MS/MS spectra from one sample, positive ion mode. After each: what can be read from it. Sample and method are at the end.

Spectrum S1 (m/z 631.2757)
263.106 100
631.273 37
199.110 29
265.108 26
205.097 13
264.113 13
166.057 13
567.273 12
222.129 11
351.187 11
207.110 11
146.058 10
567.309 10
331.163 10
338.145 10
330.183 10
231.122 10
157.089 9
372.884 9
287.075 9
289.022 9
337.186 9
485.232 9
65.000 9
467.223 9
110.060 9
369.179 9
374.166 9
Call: C26H43N6O10S+; most likely C26H42N6O10S as [M+H]+. No structure assigned. A better scan would help confirm this. RT 2.4 min.
Peak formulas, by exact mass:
  110.060 C6H8NO+
  199.110 C14H15O+
  205.097 C11H13N2O2+
  222.129 C13H20NS+
  567.273 C25H39N6O9+ (CH4OS lost)
  567.309 C26H43N6O8+ (O2S lost)
  631.273 C26H43N6O10S+ (precursor)
Structure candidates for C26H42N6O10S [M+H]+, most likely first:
  CS(=O)CCC(NC(=O)C1CCCN1C(=O)C(CCC(=O)O)NC(=O)C(CCCCN)NC(=O)C1CCC(=O)N1)C(=O)O (in silico) (19%)
  not listed (81%)

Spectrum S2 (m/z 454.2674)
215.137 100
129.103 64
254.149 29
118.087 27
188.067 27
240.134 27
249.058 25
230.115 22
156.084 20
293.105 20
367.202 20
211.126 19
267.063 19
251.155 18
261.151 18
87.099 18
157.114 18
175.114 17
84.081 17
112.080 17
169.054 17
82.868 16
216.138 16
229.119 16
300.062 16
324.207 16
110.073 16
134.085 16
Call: Best ion formula, uncertain: C21H36N5O6+. This spectrum alone may not be enough to confirm it. RT 2.5 min.
Peak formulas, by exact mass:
  84.081 C5H10N+
  118.087 C5H12NO2+
  129.103 C6H13N2O+
  188.067 C6H10N3O4+
  229.119 C10H17N2O4+
  240.134 C11H18N3O3+
  254.149 C12H20N3O3+
  324.207 C20H26N3O+
Structure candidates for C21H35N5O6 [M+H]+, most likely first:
  CC(N)C(=O)N1CCCC1C(=O)NC(C)C(=O)N1CCCC1C(=O)NC(C(=O)O)C(C)C (39%)
  not listed (61%)

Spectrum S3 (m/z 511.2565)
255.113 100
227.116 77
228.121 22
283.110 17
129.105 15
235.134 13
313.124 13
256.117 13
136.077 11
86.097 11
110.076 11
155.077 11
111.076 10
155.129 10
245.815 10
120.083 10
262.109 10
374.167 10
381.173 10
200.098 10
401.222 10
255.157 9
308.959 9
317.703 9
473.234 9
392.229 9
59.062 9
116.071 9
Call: C27H35N4O6+; most likely C27H34N4O6 as [M+H]+. No structure assigned. A better scan would help confirm this. RT 4.7 min.
Peak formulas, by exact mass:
  86.097 C5H12N+
  116.071 C5H10NO2+
  155.129 C7H15N4+
  227.116 C14H15N2O+
  255.113 C15H15N2O2+
  255.157 C14H23O4+
  374.167 C19H24N3O5+
  401.222 C26H29N2O2+
  473.234 C24H33N4O6+ (C3H2 lost)

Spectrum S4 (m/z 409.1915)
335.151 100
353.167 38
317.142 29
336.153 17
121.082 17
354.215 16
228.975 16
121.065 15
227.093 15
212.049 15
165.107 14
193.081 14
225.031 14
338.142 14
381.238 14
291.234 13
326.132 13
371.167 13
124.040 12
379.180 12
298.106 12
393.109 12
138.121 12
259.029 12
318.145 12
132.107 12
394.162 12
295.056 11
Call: Mass differences fit CH2O to 379.180. Fragments with one fitting formula: 124.040 C6H6NO2+. Formula: undetermined. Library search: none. RT 6.5 min.

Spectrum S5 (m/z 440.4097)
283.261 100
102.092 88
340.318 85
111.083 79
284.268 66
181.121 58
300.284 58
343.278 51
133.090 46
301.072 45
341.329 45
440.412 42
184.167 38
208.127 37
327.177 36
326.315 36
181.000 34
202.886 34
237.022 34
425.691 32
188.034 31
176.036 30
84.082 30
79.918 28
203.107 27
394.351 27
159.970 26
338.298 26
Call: Best ion formula, uncertain: C27H54NO3+. RT 7.9 min.

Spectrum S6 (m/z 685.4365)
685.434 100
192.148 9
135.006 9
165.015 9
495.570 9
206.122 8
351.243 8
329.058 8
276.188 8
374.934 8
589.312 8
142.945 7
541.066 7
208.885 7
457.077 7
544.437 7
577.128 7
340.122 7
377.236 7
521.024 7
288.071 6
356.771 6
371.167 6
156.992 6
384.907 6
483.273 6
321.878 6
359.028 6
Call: The ion is C42H63NaO4P+. Another ion of the same compound would help confirm this. RT 8.1 min.

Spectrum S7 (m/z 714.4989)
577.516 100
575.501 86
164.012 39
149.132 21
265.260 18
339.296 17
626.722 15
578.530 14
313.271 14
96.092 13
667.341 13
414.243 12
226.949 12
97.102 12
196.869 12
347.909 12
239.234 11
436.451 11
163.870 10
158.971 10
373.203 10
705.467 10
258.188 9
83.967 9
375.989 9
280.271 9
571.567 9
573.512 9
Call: Best ion formula, uncertain: C37H74NNaO8P+. Another ion of the same compound would help confirm this. RT 8.1 min.
Peak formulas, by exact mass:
  97.102 C7H13+
  149.132 C11H17+
  239.234 C16H31O+
  313.271 C19H37O3+
  436.451 C29H58NO+
  575.501 C35H68NaO4+
  577.516 C35H70NaO4+
  578.530 C33H73NO4P+

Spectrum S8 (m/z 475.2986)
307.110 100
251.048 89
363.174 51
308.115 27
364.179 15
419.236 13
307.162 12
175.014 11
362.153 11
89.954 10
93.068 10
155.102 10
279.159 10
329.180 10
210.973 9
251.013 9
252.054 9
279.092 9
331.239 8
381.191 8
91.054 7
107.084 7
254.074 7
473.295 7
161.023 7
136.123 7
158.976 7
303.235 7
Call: [M+H]+ of C28H43O4P; best candidate, uncertain: bis(2,4-ditert-butylphenyl) hydrogen phosphate, CC(C)(C)c1ccc(OP(=O)(O)Oc2ccc(C(C)(C)C)cc2C(C)(C)C)c(C(C)(C)C)c1. RT 8.4 min.

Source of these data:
Source given for the study: Homo sapiens
Acquired on: maXis
Preparation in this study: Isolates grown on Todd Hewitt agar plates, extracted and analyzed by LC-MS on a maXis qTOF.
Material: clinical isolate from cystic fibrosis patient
Medium: Todd Hewitt agar
Title: CF Strains Todd Hewitt Agar
